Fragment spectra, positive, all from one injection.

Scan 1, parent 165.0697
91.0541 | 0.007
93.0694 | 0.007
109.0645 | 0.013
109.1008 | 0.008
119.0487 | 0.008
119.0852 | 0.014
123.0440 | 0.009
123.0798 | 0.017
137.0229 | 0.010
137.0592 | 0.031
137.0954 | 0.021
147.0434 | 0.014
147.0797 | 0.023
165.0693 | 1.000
No confident formula. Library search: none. It comes off at 945 s.

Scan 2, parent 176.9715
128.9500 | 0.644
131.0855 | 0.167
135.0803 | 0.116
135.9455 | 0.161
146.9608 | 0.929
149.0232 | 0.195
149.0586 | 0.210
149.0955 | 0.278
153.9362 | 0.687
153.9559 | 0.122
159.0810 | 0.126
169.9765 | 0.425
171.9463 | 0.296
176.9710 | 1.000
Reads as inorganic or metal-containing ion. A better scan would help confirm this. Confidence 0.78. It comes off at 850 s.

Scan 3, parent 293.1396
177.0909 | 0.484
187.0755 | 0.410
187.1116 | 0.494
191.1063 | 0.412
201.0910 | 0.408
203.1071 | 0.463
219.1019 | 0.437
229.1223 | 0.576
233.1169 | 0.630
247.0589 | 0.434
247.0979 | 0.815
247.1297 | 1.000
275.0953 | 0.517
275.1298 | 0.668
Mass differences fit C2H6O to 247.0979, C2H4O2 to 233.1169, CH2O2 + H2O to 229.1223. No confident formula. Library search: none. It comes off at 938 s.

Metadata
Source given for the study: environmental samples
MS platform: LTQ Orbitrap Elite
Sample metadata: material: seawater dissolved organic matter; setting: coastal pier, diel sampling; method: positive mode DDA LC-MS/MS, LTQ Orbitrap Elite; extract: PPL solid-phase extraction
Dataset: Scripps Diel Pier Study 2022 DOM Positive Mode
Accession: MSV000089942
